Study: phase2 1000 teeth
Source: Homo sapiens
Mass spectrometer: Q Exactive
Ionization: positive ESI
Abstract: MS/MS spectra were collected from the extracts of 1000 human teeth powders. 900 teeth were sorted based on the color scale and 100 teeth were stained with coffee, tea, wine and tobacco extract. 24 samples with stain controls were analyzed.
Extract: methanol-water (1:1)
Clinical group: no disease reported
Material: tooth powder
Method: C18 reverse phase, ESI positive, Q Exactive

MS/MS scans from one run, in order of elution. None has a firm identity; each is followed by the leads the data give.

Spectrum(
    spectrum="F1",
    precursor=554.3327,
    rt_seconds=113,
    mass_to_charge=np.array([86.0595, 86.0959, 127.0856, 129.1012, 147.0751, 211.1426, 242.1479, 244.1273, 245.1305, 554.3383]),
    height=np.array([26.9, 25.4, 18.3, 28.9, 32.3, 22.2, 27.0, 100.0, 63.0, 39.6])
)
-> Tentative composition C26H45N6O7+. What was isolated is the M+1 isotope of that ion. Estimated probability 0.66.

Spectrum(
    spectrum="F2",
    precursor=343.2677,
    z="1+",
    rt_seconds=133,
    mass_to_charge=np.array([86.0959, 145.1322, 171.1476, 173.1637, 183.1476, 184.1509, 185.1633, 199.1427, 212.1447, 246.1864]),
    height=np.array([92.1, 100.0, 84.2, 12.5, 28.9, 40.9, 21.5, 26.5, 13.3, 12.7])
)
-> Low-mass fragments fit 173.1637 C9H21N2O+, 171.1476 C9H19N2O+, 145.1322 C7H17N2O+, 86.0959 C5H12N+. Ranked ion formulas (unconfirmed): C17H35N4O3+ (score 0.22, explains 76%).

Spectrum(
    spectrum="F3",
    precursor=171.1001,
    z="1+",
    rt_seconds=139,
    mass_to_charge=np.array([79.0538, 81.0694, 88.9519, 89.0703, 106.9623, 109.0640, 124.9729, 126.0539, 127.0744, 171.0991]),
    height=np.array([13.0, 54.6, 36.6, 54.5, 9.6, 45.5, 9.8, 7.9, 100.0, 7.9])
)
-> C9H15O3+; most likely C9H14O3 as [M+H]+. No structure assigned. A better scan would help confirm this. Estimated probability 0.86.
Assigned peaks: m/z 79.0538 C6H7+ (C3H8O3 lost); m/z 81.0694 C6H9+ (C3H6O3 lost); m/z 109.0640 C7H9O+ (C2H6O2 lost); m/z 127.0744 C7H11O2+ (C2H4O lost); m/z 171.0991 C9H15O3+ (precursor)
Possible structures for C9H14O3 [M+H]+ (probability): 0.18 OCC1C2CCC3(OCCO3)C12; 0.04 C=C1C(O)CC2OC(C)OCC12; 0.04 1,4-dioxaspiro[4.5]dec-7-en-8-ylmethanol, OCC1=CCC2(CC1)OCCO2; 0.74 not listed

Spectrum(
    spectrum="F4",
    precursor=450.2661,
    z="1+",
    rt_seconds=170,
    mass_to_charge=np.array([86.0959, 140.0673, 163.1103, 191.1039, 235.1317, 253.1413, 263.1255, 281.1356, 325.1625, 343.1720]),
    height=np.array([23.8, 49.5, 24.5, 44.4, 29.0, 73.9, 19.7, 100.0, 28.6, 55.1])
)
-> Low-mass fragments fit 163.1103 C11H15O+, 86.0959 C5H12N+.

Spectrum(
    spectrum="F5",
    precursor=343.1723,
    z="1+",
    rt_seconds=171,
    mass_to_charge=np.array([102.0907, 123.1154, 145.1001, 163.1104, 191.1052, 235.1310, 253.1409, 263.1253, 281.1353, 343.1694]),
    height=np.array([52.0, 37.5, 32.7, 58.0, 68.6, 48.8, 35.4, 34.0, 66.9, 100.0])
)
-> Mass differences fit C6H12O6 to 163.1104. Low-mass fragments fit 163.1104 C11H15O+, 145.1001 C11H13+, 123.1154 C9H15+, 102.0907 C5H12NO+.

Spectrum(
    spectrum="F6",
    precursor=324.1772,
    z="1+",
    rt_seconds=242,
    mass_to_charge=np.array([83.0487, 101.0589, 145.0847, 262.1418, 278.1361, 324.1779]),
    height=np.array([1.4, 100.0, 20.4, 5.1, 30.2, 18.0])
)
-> C17H26NO5+; most likely C17H25NO5 as [M+H]+. No structure assigned. Estimated probability 0.89.
Assigned peaks: m/z 101.0589 C5H9O2+; m/z 145.0847 C7H13O3+; m/z 262.1418 C15H20NO3+ (C2H6O2 lost); m/z 278.1361 C15H20NO4+ (C2H6O lost); m/z 324.1779 C17H26NO5+ (precursor)

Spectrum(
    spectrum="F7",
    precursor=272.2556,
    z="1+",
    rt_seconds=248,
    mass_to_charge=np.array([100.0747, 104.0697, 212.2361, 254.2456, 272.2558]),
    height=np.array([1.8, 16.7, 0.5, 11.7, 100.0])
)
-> C16H34NO2+; most likely C16H33NO2 as [M+H]+. No structure assigned. Estimated probability 0.89.
Assigned peaks: m/z 100.0747 C5H10NO+; m/z 104.0697 C4H10NO2+; m/z 254.2456 C16H32NO+ (H2O lost); m/z 272.2558 C16H34NO2+ (precursor)
Possible structures for C16H33NO2 [M+H]+ (probability): 0.45 2-(Dodecyldimethylammonio)acetate, CCCCCCCCCCCC[N+](C)(C)CC(=O)[O-]; 0.06 4-dodecyl-4-oxidomorpholin-4-ium, CCCCCCCCCCCC[N+]1([O-])CCOCC1; 0.49 not listed

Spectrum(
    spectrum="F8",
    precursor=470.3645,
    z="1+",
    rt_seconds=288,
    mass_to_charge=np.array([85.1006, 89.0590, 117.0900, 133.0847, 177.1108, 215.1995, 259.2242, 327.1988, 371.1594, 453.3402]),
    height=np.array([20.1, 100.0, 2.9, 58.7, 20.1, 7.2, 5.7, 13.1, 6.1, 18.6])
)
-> Tentatively CCCCCCCCCOCCOCCOCCOCCOCCOCCOCCO (C23H48O8, [M+NH4]+). Estimated probability 0.62.
Assigned peaks: m/z 85.1006 C6H13+; m/z 89.0590 C4H9O2+; m/z 133.0847 C6H13O3+; m/z 177.1108 C8H17O4+; m/z 215.1995 C13H27O2+; m/z 327.1988 C14H31O8+; m/z 453.3402 C23H49O8+ (NH3 lost)
Possible structures for C23H48O8 [M+NH4]+ (probability): 0.62 CCCCCCCCCOCCOCCOCCOCCOCCOCCOCCO; 0.38 not listed

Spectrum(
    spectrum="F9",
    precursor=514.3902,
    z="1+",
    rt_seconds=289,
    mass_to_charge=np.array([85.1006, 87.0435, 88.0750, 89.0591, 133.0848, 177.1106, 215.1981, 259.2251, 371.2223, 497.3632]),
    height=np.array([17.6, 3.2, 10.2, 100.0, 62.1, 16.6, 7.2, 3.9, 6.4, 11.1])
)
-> Tentatively CCCCCCCCCOCCOCCOCCOCCOCCOCCOCCOCCO (C25H52O9, [M+NH4]+). Estimated probability 0.64.
Assigned peaks: m/z 85.1006 C6H13+; m/z 89.0591 C4H9O2+; m/z 133.0848 C6H13O3+; m/z 177.1106 C8H17O4+; m/z 215.1981 C13H27O2+; m/z 497.3632 C25H53O9+ (NH3 lost)
Possible structures for C25H52O9 [M+NH4]+ (probability): 0.64 CCCCCCCCCOCCOCCOCCOCCOCCOCCOCCOCCO; 0.36 not listed

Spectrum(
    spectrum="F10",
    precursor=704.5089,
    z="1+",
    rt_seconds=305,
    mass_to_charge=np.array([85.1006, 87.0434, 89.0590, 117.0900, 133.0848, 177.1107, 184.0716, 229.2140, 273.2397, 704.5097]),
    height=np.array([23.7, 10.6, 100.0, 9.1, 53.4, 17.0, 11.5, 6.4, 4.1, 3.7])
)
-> [M+NH4]+ of C34H70O13; a weak lead is CCCCCCCCCCOCCOCCOCCOCCOCCOCCOCCOCCOCCOCCOCCOCCO or something close to it. Estimated probability 0.54.
Assigned peaks: m/z 85.1006 C6H13+; m/z 87.0434 C4H7O2+; m/z 89.0590 C4H9O2+; m/z 117.0900 C6H13O2+; m/z 133.0848 C6H13O3+; m/z 177.1107 C8H17O4+; m/z 184.0716 C9H12O4+•; m/z 229.2140 C14H29O2+; m/z 273.2397 C16H33O3+; m/z 704.5097 C34H74NO13+ (precursor)
Possible structures for C34H70O13 [M+NH4]+ (probability): 0.54 CCCCCCCCCCOCCOCCOCCOCCOCCOCCOCCOCCOCCOCCOCCOCCO; 0.46 not listed

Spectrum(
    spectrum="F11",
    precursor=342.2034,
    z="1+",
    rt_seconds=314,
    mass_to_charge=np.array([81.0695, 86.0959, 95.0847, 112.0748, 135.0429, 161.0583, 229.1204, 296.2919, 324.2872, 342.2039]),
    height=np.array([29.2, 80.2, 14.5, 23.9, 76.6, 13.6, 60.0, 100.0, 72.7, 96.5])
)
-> Composition C21H28NO3+; not identified further. Estimated probability 0.99.
Assigned peaks: m/z 81.0695 C6H9+; m/z 86.0959 C5H12N+; m/z 95.0847 C7H11+; m/z 112.0748 C6H10NO+; m/z 135.0429 C8H7O2+; m/z 161.0583 C10H9O2+; m/z 229.1204 C15H17O2+; m/z 342.2039 C21H28NO3+ (precursor)

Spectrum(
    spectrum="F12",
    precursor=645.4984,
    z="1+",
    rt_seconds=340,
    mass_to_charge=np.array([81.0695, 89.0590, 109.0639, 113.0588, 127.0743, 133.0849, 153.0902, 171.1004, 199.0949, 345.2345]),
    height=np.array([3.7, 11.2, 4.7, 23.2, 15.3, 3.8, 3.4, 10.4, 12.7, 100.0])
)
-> Low-mass fragments fit 171.1004 C9H15O3+, 127.0743 C7H11O2+, 113.0588 C6H9O2+, 89.0590 C4H9O2+. Ranked ion formulas (unconfirmed): C35H69N2O8+ (score 0.44, explains 76%).

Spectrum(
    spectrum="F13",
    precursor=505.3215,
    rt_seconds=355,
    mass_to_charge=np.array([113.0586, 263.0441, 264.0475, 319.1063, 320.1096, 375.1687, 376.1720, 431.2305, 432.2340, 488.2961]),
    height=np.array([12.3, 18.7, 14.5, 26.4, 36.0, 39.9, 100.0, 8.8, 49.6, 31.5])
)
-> Tentative composition C29H47NO4P+. What was isolated is the M+1 isotope of that ion.

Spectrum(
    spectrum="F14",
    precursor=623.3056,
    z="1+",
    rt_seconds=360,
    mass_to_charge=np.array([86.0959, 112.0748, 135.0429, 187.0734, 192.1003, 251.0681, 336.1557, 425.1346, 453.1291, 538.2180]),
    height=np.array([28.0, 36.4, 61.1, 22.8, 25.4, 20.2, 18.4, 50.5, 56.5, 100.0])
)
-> C38H43N2O6+; most likely C38H42N2O6 as [M+H]+. No structure assigned. Estimated probability 0.78.
Assigned peaks: m/z 86.0959 C5H12N+; m/z 112.0748 C6H10NO+; m/z 135.0429 C8H7O2+; m/z 187.0734 C12H11O2+; m/z 192.1003 C11H14NO2+; m/z 251.0681 C16H11O3+; m/z 336.1557 C21H22NO3+; m/z 425.1346 C27H21O5+; m/z 453.1291 C28H21O6+; m/z 538.2180 C33H32NO6+ (C5H11N lost)
Possible structures for C38H42N2O6 [M+H]+ (probability): 0.14 O=C(C1C(C=CC=Cc2ccc3c(c2)OCO3)C(C=CC=Cc2ccc3c(c2)OCO3)C1C(=O)N1CCCCC1)N1CCCCC1; 0.86 not listed

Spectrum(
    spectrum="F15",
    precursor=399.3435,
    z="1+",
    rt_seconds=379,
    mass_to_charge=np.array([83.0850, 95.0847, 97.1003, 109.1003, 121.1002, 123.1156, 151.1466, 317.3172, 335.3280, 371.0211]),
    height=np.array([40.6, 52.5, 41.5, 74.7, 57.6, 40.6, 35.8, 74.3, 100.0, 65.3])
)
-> Mass differences fit CH2O2 + H2O to 335.3280. Low-mass fragments fit 151.1466 C11H19+, 123.1156 C9H15+, 121.1002 C9H13+, 109.1003 C8H13+, 97.1003 C7H13+, 95.0847 C7H11+, 83.0850 C6H11+.

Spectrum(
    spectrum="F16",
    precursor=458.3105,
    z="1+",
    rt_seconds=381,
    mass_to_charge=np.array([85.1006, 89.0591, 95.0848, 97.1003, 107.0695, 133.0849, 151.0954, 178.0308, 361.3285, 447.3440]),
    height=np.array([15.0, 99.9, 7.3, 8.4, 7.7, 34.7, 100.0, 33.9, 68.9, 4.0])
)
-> [M+NH4]+ of C21H44O7S; a weak lead is 2-[2-(2-pentadecoxyethoxy)ethoxy]ethyl hydrogen sulfate, CCCCCCCCCCCCCCCOCCOCCOCCOS(=O)(=O)O or something close to it. Estimated probability 0.69.
Assigned peaks: m/z 85.1006 C6H13+; m/z 89.0591 C4H9O2+; m/z 95.0848 C7H11+; m/z 97.1003 C7H13+; m/z 107.0695 C4H11O3+; m/z 133.0849 C6H13O3+; m/z 151.0954 C6H15O4+; m/z 361.3285 C21H45O4+ (H3NO3S lost)
Possible structures for C21H44O7S [M+NH4]+ (probability): 0.69 2-[2-(2-pentadecoxyethoxy)ethoxy]ethyl hydrogen sulfate, CCCCCCCCCCCCCCCOCCOCCOCCOS(=O)(=O)O; 0.31 not listed

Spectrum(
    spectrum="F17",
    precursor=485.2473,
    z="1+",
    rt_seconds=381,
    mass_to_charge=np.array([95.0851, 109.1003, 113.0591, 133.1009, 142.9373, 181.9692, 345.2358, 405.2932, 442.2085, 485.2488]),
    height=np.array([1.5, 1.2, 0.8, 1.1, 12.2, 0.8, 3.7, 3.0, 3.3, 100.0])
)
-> Low-mass fragments fit 113.0591 C6H9O2+, 109.1003 C8H13+, 95.0851 C7H11+.

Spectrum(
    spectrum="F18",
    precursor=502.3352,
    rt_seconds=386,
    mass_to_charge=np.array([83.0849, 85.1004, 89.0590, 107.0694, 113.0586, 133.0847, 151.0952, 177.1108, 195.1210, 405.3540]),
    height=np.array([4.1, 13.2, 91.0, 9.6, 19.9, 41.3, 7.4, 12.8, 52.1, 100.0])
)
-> [M+NH4]+ of C23H48O8S; a weak lead is CCCCCCCCCCCCCCCOCCOCCOCCOCCOS(=O)(=O)O or something close to it. Estimated probability 0.64.
Assigned peaks: m/z 83.0849 C6H11+; m/z 85.1004 C6H13+; m/z 89.0590 C4H9O2+; m/z 107.0694 C4H11O3+; m/z 113.0586 C6H9O2+; m/z 133.0847 C6H13O3+; m/z 151.0952 C6H15O4+; m/z 177.1108 C8H17O4+; m/z 195.1210 C8H19O5+; m/z 405.3540 C23H49O5+ (H3NO3S lost)
Possible structures for C23H48O8S [M+NH4]+ (probability): 0.64 CCCCCCCCCCCCCCCOCCOCCOCCOCCOS(=O)(=O)O; 0.36 not listed

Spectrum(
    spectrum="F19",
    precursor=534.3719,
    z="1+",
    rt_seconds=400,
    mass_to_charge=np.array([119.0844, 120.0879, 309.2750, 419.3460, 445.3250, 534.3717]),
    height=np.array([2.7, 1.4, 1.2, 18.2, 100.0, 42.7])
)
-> Tentative composition C29H53NNaO6+. Estimated probability 0.54.
Assigned peaks: m/z 419.3460 C25H48NaO3+; m/z 445.3250 C26H46NaO4+ (C3H7NO2 lost); m/z 534.3717 C29H53NNaO6+ (precursor)

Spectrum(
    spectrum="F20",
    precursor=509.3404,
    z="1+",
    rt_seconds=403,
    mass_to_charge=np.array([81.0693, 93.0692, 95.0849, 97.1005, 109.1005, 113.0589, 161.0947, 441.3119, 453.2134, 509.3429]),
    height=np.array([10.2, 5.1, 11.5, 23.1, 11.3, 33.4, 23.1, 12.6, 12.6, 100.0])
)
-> Tentative composition C27H50NaO7+.
Assigned peaks: m/z 81.0693 C6H9+; m/z 93.0692 C7H9+; m/z 95.0849 C7H11+; m/z 97.1005 C7H13+; m/z 109.1005 C8H13+; m/z 113.0589 C6H9O2+; m/z 161.0947 C11H13O+; m/z 509.3429 C27H50NaO7+ (precursor)

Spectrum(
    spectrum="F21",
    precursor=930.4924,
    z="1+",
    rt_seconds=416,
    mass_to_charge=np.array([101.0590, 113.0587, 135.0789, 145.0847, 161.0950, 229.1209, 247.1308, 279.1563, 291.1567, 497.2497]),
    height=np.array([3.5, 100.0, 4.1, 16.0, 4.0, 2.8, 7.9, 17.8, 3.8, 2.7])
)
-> Low-mass fragments fit 145.0847 C7H13O3+, 113.0587 C6H9O2+.

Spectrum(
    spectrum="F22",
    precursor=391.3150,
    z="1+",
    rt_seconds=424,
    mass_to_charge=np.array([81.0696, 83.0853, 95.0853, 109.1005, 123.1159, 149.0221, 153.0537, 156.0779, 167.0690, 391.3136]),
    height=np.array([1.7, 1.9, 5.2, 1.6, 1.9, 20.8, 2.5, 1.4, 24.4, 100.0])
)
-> Tentative composition C23H44NaO3+. This ion alone may not settle the call.

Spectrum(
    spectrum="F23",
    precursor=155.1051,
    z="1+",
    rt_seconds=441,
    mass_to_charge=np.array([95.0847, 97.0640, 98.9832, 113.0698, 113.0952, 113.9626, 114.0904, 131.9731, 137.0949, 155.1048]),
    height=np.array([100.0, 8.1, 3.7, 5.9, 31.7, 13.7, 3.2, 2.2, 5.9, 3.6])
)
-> C9H15O2+; most likely C9H14O2 as [M+H]+. No structure assigned. Estimated probability 0.82.
Assigned peaks: m/z 95.0847 C7H11+ (C2H4O2 lost); m/z 97.0640 C6H9O+ (C3H6O lost); m/z 113.0952 C7H13O+ (C2H2O lost); m/z 137.0949 C9H13O+ (H2O lost); m/z 155.1048 C9H15O2+ (precursor)
Possible structures for C9H14O2 [M+H]+ (probability): 0.23 non-5-ene-2,4-dione, CCCC=CC(=O)CC(C)=O; 0.10 4-methyloct-3-ene-2,7-dione, CC(=O)C=C(C)CCC(C)=O; 0.05 3-ethylideneheptane-2,6-dione, CC=C(CCC(C)=O)C(C)=O; 0.03 non-3-ene-2,7-dione, CCC(=O)CCC=CC(C)=O; 0.59 not listed

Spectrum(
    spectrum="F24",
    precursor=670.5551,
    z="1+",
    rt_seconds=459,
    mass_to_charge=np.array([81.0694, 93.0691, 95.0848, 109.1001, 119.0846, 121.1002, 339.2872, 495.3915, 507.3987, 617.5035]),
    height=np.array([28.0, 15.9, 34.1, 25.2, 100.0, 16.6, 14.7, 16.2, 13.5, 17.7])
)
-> Tentative composition C39H76NO7+.
Assigned peaks: m/z 81.0694 C6H9+; m/z 93.0691 C7H9+; m/z 95.0848 C7H11+; m/z 109.1001 C8H13+; m/z 119.0846 C9H11+; m/z 121.1002 C9H13+; m/z 339.2872 C21H39O3+

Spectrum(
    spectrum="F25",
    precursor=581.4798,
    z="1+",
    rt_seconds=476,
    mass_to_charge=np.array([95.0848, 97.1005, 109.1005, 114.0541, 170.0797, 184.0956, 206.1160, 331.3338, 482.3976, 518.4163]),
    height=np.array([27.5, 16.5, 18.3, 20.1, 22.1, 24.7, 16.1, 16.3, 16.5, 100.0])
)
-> Low-mass fragments fit 170.0797 C8H12NO3+, 114.0541 C5H8NO2+, 109.1005 C8H13+, 97.1005 C7H13+, 95.0848 C7H11+.

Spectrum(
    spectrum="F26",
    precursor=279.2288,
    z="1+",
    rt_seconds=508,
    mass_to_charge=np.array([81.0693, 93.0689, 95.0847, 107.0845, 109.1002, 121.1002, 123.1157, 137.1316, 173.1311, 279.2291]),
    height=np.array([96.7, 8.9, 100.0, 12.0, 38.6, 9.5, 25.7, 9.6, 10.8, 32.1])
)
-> Likely the lipid FA 18:3 (C18H30O2, [M+H]+). Estimated probability 0.83.
Assigned peaks: m/z 81.0693 C6H9+; m/z 93.0689 C7H9+; m/z 95.0847 C7H11+; m/z 107.0845 C8H11+; m/z 109.1002 C8H13+; m/z 121.1002 C9H13+; m/z 123.1157 C9H15+; m/z 137.1316 C10H17+; m/z 279.2291 C18H31O2+ (precursor)

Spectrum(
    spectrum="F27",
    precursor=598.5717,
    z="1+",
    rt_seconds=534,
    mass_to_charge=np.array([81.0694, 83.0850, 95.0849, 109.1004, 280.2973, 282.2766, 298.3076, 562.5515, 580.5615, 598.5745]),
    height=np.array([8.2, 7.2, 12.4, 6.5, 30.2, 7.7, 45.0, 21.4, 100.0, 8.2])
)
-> A weak lead: Cer 37:0;O3, C37H75NO4, [M+H]+. Estimated probability 0.59.
Assigned peaks: m/z 81.0694 C6H9+; m/z 83.0850 C6H11+; m/z 95.0849 C7H11+; m/z 109.1004 C8H13+; m/z 280.2973 C19H38N+; m/z 282.2766 C18H36NO+; m/z 298.3076 C19H40NO+; m/z 562.5515 C37H72NO2+ (2 H2O lost); m/z 580.5615 C37H74NO3+ (H2O lost); m/z 598.5745 C37H76NO4+ (precursor)
